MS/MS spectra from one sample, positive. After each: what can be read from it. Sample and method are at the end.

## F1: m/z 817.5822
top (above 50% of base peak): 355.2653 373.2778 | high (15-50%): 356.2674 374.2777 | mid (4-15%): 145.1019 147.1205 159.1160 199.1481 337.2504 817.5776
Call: The ion is C48H81O10+. This scan alone may not settle the call. Much of the strong signal is not assigned to this ion. Retention time: 3.9 min.

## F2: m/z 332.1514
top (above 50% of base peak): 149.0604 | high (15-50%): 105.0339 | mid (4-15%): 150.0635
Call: The ion is C18H22NO5+. This scan alone may not settle the call. Confidence 0.93. Retention time: 4.5 min.
Peak assignments: 105.0339 = C7H5O+; 149.0604 = C9H9O2+

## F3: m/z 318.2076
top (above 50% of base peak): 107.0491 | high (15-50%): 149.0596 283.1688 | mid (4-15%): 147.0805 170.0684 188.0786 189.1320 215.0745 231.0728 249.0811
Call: [M+NH4]+ of C19H24O3; best candidate, uncertain: Centrolobol, Oc1ccc(CCCCC(O)CCc2ccc(O)cc2)cc1. Confidence 0.59. Retention time: 3.7 min.
Candidates for C19H24O3 [M+NH4]+, with the chance of each: 0.59 Centrolobol, Oc1ccc(CCCCC(O)CCc2ccc(O)cc2)cc1; 0.03 4-[6-hydroxy-6-(4-hydroxyphenyl)-3-methylhexyl]phenol, CC(CCc1ccc(O)cc1)CCC(O)c1ccc(O)cc1; 0.38 not listed
Peak assignments: 107.0491 = C7H7O+; 147.0805 = C10H11O+; 149.0596 = C9H9O2+; 283.1688 = C19H23O2+ (H2O + NH3 lost)

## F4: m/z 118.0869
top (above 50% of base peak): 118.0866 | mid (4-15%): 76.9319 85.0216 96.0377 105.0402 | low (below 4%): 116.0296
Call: Ion formula probably C5H12NO2+. Retention time: 3.8 min.

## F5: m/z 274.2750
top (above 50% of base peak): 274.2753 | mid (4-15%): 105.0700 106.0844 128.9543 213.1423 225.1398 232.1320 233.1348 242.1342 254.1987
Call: Ion formula probably C16H36NO2+. Retention time: 3.9 min.

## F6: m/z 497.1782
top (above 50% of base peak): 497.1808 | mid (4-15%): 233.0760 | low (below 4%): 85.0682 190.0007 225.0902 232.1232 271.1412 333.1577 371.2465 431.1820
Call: Ion formula probably C25H30NaO9+. Retention time: 4.4 min.

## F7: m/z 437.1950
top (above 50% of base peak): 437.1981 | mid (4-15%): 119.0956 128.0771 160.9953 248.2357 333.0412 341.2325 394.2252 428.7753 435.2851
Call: Ion formula probably C24H30NaO6+. This scan alone may not settle the call. Retention time: 4.5 min.

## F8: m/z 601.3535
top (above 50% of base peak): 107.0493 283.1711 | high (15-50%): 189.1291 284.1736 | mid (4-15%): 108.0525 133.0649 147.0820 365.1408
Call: Ion formula probably C38H49O6+. Confidence 0.80. Retention time: 3.7 min.
Peak assignments: 107.0493 = C7H7O+; 133.0649 = C9H9O+; 147.0820 = C10H11O+; 189.1291 = C13H17O+; 283.1711 = C19H23O2+; 365.1408 = C22H21O5+

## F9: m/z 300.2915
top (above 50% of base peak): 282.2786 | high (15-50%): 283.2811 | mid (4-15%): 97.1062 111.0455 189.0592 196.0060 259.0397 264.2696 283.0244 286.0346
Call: C18H38NO2+; most likely C18H37NO2 as [M+H]+. No structure assigned. Confidence 0.90. Retention time: 4.6 min.
Peak assignments: 264.2696 = C18H34N+ (2 H2O lost); 282.2786 = C18H36NO+ (H2O lost)

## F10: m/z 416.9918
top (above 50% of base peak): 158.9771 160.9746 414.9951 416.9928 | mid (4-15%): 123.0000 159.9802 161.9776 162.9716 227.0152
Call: Reads as inorganic or metal-containing ion. Confidence 0.80. Retention time: 4.2 min.

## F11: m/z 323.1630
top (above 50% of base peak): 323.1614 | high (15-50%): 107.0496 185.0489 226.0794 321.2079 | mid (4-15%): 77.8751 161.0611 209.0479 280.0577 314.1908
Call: The ion is C19H24NaO3+. Another ion of the same compound would help confirm this. Retention time: 3.7 min.

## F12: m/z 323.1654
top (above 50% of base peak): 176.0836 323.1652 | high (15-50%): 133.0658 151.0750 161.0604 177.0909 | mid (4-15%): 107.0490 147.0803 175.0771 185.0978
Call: Ion formula probably C21H23O3+. This scan alone may not settle the call. Confidence 0.73. Retention time: 4.5 min.
Peak assignments: 107.0490 = C7H7O+; 133.0658 = C9H9O+; 147.0803 = C10H11O+; 151.0750 = C9H11O2+; 161.0604 = C10H9O2+; 175.0771 = C11H11O2+; 176.0836 = C11H12O2+•; 177.0909 = C11H13O2+; 185.0978 = C13H13O+; 323.1652 = precursor

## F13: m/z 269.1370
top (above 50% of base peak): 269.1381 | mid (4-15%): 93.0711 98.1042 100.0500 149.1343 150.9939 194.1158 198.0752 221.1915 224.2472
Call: Ion formula probably C12H22NaO5+. Another ion of the same compound would help confirm this. Retention time: 4.1 min.

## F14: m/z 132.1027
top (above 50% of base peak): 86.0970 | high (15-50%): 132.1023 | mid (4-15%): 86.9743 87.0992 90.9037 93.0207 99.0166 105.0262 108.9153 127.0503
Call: C6H14NO2+; most likely C6H13NO2 as [M+H]+. No structure assigned. Class: Carboxylic acids and derivatives. This scan alone may not settle the call. Confidence 0.92. Retention time: 4.1 min.
Candidates for C6H13NO2 [M+H]+, with the chance of each: 0.41 Leucine, CC(C)CC(N)C(=O)O; 0.08 Isoleucine, CCC(C)C(N)C(=O)O; 0.51 not listed
Peak assignments: 86.0970 = C5H12N+ (CH2O2 lost); 132.1023 = precursor

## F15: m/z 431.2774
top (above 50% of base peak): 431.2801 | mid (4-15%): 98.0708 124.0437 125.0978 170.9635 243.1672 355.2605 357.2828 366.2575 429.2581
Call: Ion formula probably C24H40NaO5+. This scan alone may not settle the call. Retention time: 3.9 min.

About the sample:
Source: Homo sapiens
Instrument: maXis
Sample metadata: treatment: antibiotic use within <1 week; material: stool; clinical group: vaginal birth; extract: 90% EtOH
Study: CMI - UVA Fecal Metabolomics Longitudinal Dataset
